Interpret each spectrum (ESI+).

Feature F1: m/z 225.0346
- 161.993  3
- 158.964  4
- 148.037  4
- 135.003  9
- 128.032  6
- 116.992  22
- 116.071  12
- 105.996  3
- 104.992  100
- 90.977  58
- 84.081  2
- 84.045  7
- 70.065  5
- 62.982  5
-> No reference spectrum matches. No confident formula. Fragments with one fitting formula: 84.045 C4H6NO+. tR 0.3 min.

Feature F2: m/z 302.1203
- 302.120  100 precursor
- 284.110  5 C11H19NNaO6+ (H2O lost)
- 266.099  6
- 222.110  7 C10H17NNaO3+ (CH4O4 lost)
- 204.100  6
- 182.079  32 C7H13NNaO3+
- 169.986  7
- 143.032  26 C4H8NaO4+
- 140.069  9 C5H11NNaO2+
- 129.102  8
- 86.097  8 C5H12N+
- 84.081  5 C5H10N+
- 72.081  11 C4H10N+
- 70.065  25 C4H8N+
-> Ion formula probably C11H21NNaO7+. tR 0.4 min.
Chance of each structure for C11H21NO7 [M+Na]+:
- CC(C)C(NC(C=O)C(O)C(O)C(O)CO)C(=O)O 19%
- something else 81%

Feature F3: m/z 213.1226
- 213.124  24 precursor
- 197.092  3
- 127.087  2
- 116.071  52 C5H10NO2+ (C5H7NO lost)
- 72.081  17 C4H10N+
- 71.069  4
- 70.065  100 C4H8N+
-> Tentatively Pro-Pro, O=C(O)C1CCCN1C(=O)C1CCCN1 or a related isomer (C10H16N2O3, [M+H]+). Likely class: Carboxylic acids and derivatives. tR 0.4 min.
Chance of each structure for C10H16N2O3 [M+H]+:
- Pro-Pro, O=C(O)C1CCCN1C(=O)C1CCCN1 59%
- something else 41%

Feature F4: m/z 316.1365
- 316.136  100 precursor
- 196.095  33 C8H15NNaO3+
- 182.081  19 C9H12NO3+
- 165.055  16 C9H9O3+
- 157.134  14
- 147.077  12
- 143.118  19
- 143.032  25 C4H8NaO4+
- 137.046  44
- 136.076  14 C8H10NO+
- 133.061  11
- 86.096  42 C5H12N+
- 72.081  18 C4H10N+
- 70.065  22 C4H8N+
-> Tentatively CC(C)CC(NC(C=O)C(O)C(O)C(O)CO)C(=O)O or a related isomer (C12H23NO7, [M+Na]+). tR 0.5 min.
Chance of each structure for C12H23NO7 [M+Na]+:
- CC(C)CC(NC(C=O)C(O)C(O)C(O)CO)C(=O)O 33%
- CCC(C)C(NC(C=O)C(O)C(O)C(O)CO)C(=O)O (in silico) 6%
- something else 61%

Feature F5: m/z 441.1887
- 423.176  22 C20H27N2O8+ (H2O lost)
- 406.169  27
- 405.166  100 C20H25N2O7+ (2 H2O lost)
- 358.147  25
- 357.145  93 C19H21N2O5+ (CH8O4 lost)
- 321.144  19 C16H21N2O5+
- 280.122  49 C17H16N2O2+•
- 279.133  35 C14H19N2O4+
- 230.113  30
- 178.086  37 C10H12NO2+
- 136.076  42 C8H10NO+
- 116.071  71 C5H10NO2+
- 114.055  28 C5H8NO2+
- 70.065  47 C4H8N+
-> Ion formula probably C20H29N2O9+. tR 0.7 min.
Chance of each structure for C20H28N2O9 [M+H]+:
- O=C(CNC(Cc1ccc(O)cc1)C(=O)N1CCCC1C(=O)O)C(O)C(O)C(O)CO (in silico) 8%
- NC(Cc1ccc(O)cc1)C(=O)N1CCCC1C(=O)OCC1OC(O)C(O)C(O)C1O 5%
- O=C(O)C1CCCN1C(=O)C(Cc1ccc(O)cc1)NCC1(O)OC(CO)C(O)C1O (in silico) 3%
- something else 84%

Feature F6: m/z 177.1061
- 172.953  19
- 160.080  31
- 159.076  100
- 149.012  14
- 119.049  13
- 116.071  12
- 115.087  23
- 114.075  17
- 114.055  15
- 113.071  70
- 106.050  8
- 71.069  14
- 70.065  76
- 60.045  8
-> [M+H]+ of C6H13N3O3, probably Citrulline, NC(=O)NCCCC(N)C(=O)O. What was isolated is the M+1 isotope of that ion. tR 0.7 min.

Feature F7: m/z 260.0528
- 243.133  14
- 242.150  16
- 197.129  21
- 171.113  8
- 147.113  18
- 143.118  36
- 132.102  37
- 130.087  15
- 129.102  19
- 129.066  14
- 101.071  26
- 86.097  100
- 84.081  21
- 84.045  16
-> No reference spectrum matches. No confident formula. Fragments with one fitting formula: 101.071 C4H9N2O+, 84.045 C4H6NO+. Possible markers: 84.045 (glutamate or glutamine fragment). tR 0.8 min.

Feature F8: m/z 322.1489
- 322.149  100 precursor
- 267.134  8
- 262.128  6 C11H20NO6+ (C2H4O2 lost)
- 232.154  4 C11H22NO4+ (C2H2O4 lost)
- 221.129  5
- 218.139  13 C10H20NO4+
- 148.133  8 C7H18NO2+
- 116.071  3 C5H10NO2+
- 86.096  5 C5H12N+
- 84.081  3 C5H10N+
- 84.045  3 C4H6NO+
- 73.029  3 C3H5O2+
- 72.081  4 C4H10N+
- 70.065  3 C4H8N+
-> Likely formula C13H24NO8 ([M]+, ion C13H24NO8+). tR 0.8 min.
Chance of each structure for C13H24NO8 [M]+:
- C[N+](C)(C)CCOCCOC(=O)CC(O)(CC(=O)O)C(=O)O (in silico) 15%
- something else 85%

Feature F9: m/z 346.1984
- 217.082  11 C8H13N2O5+
- 216.098  11 C8H14N3O4+
- 213.160  15 C11H21N2O2+
- 201.124  11 C9H17N2O3+
- 189.087  10 C7H13N2O4+
- 185.165  43 C10H21N2O+
- 173.129  19 C8H17N2O2+
- 171.077  13 C7H11N2O3+
- 132.102  24 C6H14NO2+
- 86.097  100 C5H12N+
- 74.060  10 C3H8NO+
- 72.081  59 C4H10N+
- 70.065  13 C4H8N+
- 60.045  12 C2H6NO+
-> Likely formula C15H27N3O6 ([M+H]+, ion C15H28N3O6+). Likely class: Polypeptides. tR 0.8 min.
Chance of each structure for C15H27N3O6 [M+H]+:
- Val-Leu-Asp, CC(C)CC(NC(=O)C(N)C(C)C)C(=O)NC(CC(=O)O)C(=O)O 11%
- Val-Ile-Asp, CCC(C)C(NC(=O)C(N)C(C)C)C(=O)NC(CC(=O)O)C(=O)O 5%
- Leu-Val-Asp, CC(C)CC(N)C(=O)NC(C(=O)NC(CC(=O)O)C(=O)O)C(C)C 3%
- something else 81%

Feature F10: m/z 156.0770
- 156.077  17 precursor
- 129.103  5
- 125.003  28
- 112.112  5
- 111.075  7
- 110.071  100 C5H8N3+ histidine immonium
- 106.992  8
- 97.008  9
- 95.060  7 C5H7N2+ (CH3NO2 lost)
- 86.097  6
- 84.081  4 C5H10N+ (CN2O2 lost)
- 83.061  4 C4H7N2+ (C2H3NO2 lost)
- 72.081  10 C4H10N+ (C2N2O2 lost)
- 70.065  4 C4H8N+ (C2H2N2O2 lost)
-> [M+H]+ of C6H9N3O2, probably histidine, NC(Cc1c[nH]cn1)C(=O)O. Likely class: Carboxylic acids and derivatives. tR 0.9 min.
Chance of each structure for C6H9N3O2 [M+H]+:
- histidine, NC(Cc1c[nH]cn1)C(=O)O 77%
- something else 23%

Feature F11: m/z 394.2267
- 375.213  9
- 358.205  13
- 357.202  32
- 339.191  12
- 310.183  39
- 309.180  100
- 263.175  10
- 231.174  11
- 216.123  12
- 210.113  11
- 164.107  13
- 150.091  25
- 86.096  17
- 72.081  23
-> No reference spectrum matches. No confident formula. Fragments with one fitting formula: 86.096 C5H12N+, 72.081 C4H10N+. Possible markers: 86.096 (leucine or isoleucine immonium). tR 1.1 min.

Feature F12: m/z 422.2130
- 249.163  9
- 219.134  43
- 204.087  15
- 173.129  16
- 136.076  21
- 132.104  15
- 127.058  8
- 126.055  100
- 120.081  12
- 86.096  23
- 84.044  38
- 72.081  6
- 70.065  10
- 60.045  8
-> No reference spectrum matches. No confident formula. Losses from the precursor: C8H13NO5 to 219.134. Fragments with one fitting formula: 120.081 C8H10N+, 86.096 C5H12N+, 84.044 C4H6NO+, 72.081 C4H10N+, 70.065 C4H8N+, 60.045 C2H6NO+. Possible markers: 86.096 (leucine or isoleucine immonium), 84.044 (glutamate or glutamine fragment). tR 1.5 min.

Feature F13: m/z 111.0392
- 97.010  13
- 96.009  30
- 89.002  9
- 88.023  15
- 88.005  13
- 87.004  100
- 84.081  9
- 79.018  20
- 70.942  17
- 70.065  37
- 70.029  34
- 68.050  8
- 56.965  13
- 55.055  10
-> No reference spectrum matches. No confident formula. tR 1.6 min.

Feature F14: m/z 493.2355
- 307.170  17 C8H24N6NaO5+
- 213.160  39 C11H21N2O2+
- 171.151  16
- 164.109  18
- 136.078  21
- 132.104  18
- 126.055  32 C6H8NO2+
- 120.082  34
- 116.071  32 C5H10NO2+
- 114.091  41 C6H12NO+
- 86.096  100 C5H12N+
- 84.044  37 C4H6NO+
- 72.081  69 C4H10N+
- 70.065  66 C4H8N+
-> Ion formula probably C20H34N6NaO7+. Another ion of the same compound would help confirm this. tR 1.7 min.

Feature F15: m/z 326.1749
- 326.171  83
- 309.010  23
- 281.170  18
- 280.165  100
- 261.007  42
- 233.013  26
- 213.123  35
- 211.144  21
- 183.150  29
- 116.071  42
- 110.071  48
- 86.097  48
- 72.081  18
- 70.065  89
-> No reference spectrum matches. No confident formula. Fragments with one fitting formula: 116.071 C5H10NO2+, 86.097 C5H12N+, 72.081 C4H10N+, 70.065 C4H8N+. Possible markers: 86.097 (leucine or isoleucine immonium), 70.065 (proline immonium). tR 1.7 min.

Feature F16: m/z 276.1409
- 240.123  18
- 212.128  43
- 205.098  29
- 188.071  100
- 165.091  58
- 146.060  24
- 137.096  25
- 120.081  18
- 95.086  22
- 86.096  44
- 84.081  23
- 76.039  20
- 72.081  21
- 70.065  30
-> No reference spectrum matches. No confident formula. Fragments with one fitting formula: 120.081 C8H10N+, 95.086 C7H11+, 86.096 C5H12N+, 84.081 C5H10N+, 76.039 C2H6NO2+, 72.081 C4H10N+, 70.065 C4H8N+. Possible markers: 120.081 (phenylalanine immonium), 86.096 (leucine or isoleucine immonium), 84.081 (lysine or pipecolate immonium). tR 1.7 min.

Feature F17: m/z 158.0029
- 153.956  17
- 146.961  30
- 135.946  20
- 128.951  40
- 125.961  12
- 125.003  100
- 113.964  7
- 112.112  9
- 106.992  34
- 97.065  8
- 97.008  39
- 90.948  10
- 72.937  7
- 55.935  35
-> Reads as inorganic or metal-containing ion. This scan alone may not settle the call. tR 1.8 min.

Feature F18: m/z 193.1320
- 161.131  9
- 144.102  17
- 135.044  100
- 129.102  9 C6H13N2O+ (C5H4 lost)
- 112.087  15
- 110.073  8
- 107.960  8
- 86.096  34 C5H12N+
- 84.081  37 C5H10N+
- 72.081  18 C4H10N+
- 70.065  56 C4H8N+
- 69.070  9 C5H9+
- 59.050  8 C3H7O+
- 58.066  29 C3H8N+
-> Ion formula probably C11H17N2O+. The call may need more than this one scan. tR 1.8 min.

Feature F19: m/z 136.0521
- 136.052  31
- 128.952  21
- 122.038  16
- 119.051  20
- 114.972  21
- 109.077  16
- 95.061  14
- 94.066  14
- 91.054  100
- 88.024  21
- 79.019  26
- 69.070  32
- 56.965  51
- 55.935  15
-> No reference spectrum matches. No confident formula. Fragments with one fitting formula: 91.054 C7H7+, 79.019 C5H3O+, 69.070 C5H9+. Possible markers: 91.054 (benzyl or tropylium). tR 1.8 min.

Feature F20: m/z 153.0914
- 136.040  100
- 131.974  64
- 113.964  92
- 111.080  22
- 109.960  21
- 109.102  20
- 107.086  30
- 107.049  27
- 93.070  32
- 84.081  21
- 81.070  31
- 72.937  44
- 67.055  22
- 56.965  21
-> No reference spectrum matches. No confident formula. Losses from the precursor: C2H2O to 111.080, CH2O2 to 107.086, C2H6O to 107.049, C2H4O2 to 93.070. Fragments with one fitting formula: 109.102 C8H13+, 107.086 C8H11+, 93.070 C7H9+, 84.081 C5H10N+, 81.070 C6H9+, 67.055 C5H7+. Possible markers: 84.081 (lysine or pipecolate immonium). tR 1.8 min.

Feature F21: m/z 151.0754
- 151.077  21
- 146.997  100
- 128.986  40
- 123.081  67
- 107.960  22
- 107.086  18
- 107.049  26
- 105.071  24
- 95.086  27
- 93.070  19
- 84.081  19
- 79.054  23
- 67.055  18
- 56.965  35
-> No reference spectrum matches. No confident formula. Losses from the precursor: CO to 123.081, CO2 to 107.086, CH2O2 to 105.071. Fragments with one fitting formula: 107.086 C8H11+, 105.071 C8H9+, 95.086 C7H11+, 93.070 C7H9+, 79.054 C6H7+, 67.055 C5H7+. tR 1.8 min.

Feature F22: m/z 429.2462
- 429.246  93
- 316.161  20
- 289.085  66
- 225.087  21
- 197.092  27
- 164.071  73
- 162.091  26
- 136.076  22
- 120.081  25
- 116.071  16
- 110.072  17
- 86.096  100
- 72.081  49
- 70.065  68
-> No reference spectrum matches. No confident formula. Fragments with one fitting formula: 120.081 C8H10N+, 116.071 C5H10NO2+, 86.096 C5H12N+, 72.081 C4H10N+, 70.065 C4H8N+. Possible markers: 120.081 (phenylalanine immonium), 86.096 (leucine or isoleucine immonium), 70.065 (proline immonium). tR 2.0 min.

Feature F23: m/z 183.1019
- 166.088  17
- 165.091  58 C10H13O2+ (H2O lost)
- 138.101  11
- 138.093  16
- 137.096  100 C9H13O+ (CH2O2 lost)
- 136.076  10
- 131.974  24
- 124.076  79
- 113.964  40
- 109.101  33 C8H13+ (C2H2O3 lost)
- 95.086  22 C7H11+ (C3H4O3 lost)
- 95.049  17 C6H7O+ (C4H8O2 lost)
- 93.070  12 C7H9+ (C3H6O3 lost)
- 67.054  10 C5H7+
-> Likely formula C10H14O3 ([M+H]+, ion C10H15O3+). tR 2.2 min.

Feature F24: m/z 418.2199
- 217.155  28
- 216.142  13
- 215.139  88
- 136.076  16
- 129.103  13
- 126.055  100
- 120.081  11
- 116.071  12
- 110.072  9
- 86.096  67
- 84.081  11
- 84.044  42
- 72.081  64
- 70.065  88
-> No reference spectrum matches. No confident formula. Losses from the precursor: C8H13NO5 to 215.139. Fragments with one fitting formula: 120.081 C8H10N+, 116.071 C5H10NO2+, 86.096 C5H12N+, 84.081 C5H10N+, 84.044 C4H6NO+, 72.081 C4H10N+, 70.065 C4H8N+. Possible markers: 86.096 (leucine or isoleucine immonium), 84.044 (glutamate or glutamine fragment), 70.065 (proline immonium). tR 2.2 min.

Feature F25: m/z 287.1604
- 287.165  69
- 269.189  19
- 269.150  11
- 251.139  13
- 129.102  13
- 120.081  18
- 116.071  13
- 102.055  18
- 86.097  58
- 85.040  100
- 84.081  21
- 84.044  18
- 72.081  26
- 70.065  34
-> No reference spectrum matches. Tentative formulas, best first: C13H23N2O5+ 0.89. If right, neutral C13H22N2O5, [M+H]+. If C13H23N2O5+: fragment formulas: 269.150 C13H21N2O4+, 251.139 C13H19N2O3+, 129.102 C6H13N2O+, 120.081 C8H10N+, 116.071 C5H10NO2+, 102.055 C4H8NO2+, 86.097 C5H12N+, 85.040 C3H5N2O+, 84.081 C5H10N+, 84.044 C4H6NO+, 72.081 C4H10N+, 70.065 C4H8N+. Losses from the precursor: H2O to 269.150, 2 H2O to 251.139, C8H13NO5 to 84.081. tR 2.3 min.

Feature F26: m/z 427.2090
- 346.165  24 C19H24NO5+ (CH7NO3 lost)
- 343.165  12 C19H23N2O4+ (CH8O4 lost)
- 307.165  41 C16H23N2O4+
- 265.155  17 C14H21N2O3+
- 229.155  20 C11H21N2O3+
- 162.091  88 C10H12NO+
- 148.076  21 C9H10NO+
- 136.076  29 C8H10NO+
- 126.022  20
- 120.081  100 C8H10N+
- 110.071  19
- 86.096  76 C5H12N+
- 72.081  58 C4H10N+
- 70.065  69 C4H8N+
-> Ion formula probably C20H31N2O8+. tR 2.6 min.

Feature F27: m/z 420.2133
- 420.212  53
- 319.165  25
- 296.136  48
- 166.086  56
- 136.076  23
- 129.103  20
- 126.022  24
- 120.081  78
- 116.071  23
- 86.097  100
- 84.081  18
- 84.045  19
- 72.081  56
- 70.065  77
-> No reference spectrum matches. Tentative formulas, best first: C21H30N3O6+ 0.23. Fragments with one fitting formula: 120.081 C8H10N+, 116.071 C5H10NO2+, 86.097 C5H12N+, 84.081 C5H10N+, 84.045 C4H6NO+, 72.081 C4H10N+, 70.065 C4H8N+. Possible markers: 120.081 (phenylalanine immonium), 86.097 (leucine or isoleucine immonium), 84.081 (lysine or pipecolate immonium). tR 2.6 min.

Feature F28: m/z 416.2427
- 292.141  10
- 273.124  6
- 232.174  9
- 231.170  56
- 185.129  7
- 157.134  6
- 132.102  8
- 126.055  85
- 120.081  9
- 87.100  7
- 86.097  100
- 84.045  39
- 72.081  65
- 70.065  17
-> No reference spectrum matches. No confident formula. Fragments with one fitting formula: 120.081 C8H10N+, 86.097 C5H12N+, 84.045 C4H6NO+, 72.081 C4H10N+, 70.065 C4H8N+. Possible markers: 86.097 (leucine or isoleucine immonium), 84.045 (glutamate or glutamine fragment), 70.065 (proline immonium). tR 2.6 min.

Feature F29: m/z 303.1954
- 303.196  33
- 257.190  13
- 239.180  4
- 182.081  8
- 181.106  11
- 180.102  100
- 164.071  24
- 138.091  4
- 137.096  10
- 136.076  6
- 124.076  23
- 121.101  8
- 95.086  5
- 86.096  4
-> Ion formula probably C19H27O3+. May be an in-source fragment. Some main peaks are unassigned, so the spectrum may be mixed. tR 2.7 min.

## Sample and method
Sample origin: Mus musculus
MS platform: Q-Exactive
Study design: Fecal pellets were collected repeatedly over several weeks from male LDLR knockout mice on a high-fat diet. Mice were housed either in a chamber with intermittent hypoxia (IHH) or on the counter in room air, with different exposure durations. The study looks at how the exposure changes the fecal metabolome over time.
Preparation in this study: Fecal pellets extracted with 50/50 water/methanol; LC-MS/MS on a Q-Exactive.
Sample metadata: material: feces; setting: On counter; time: collection 10; medium: high-fat diet; extract: 50/50 water/methanol; cage: 3; dose: 8 weeks; latitude and longitude as deposited: 32.84 N, 117.26 W; treatment: room air control; genotype: LDLR knockout
Dataset: Mouse Fecal Metabolites
Accession: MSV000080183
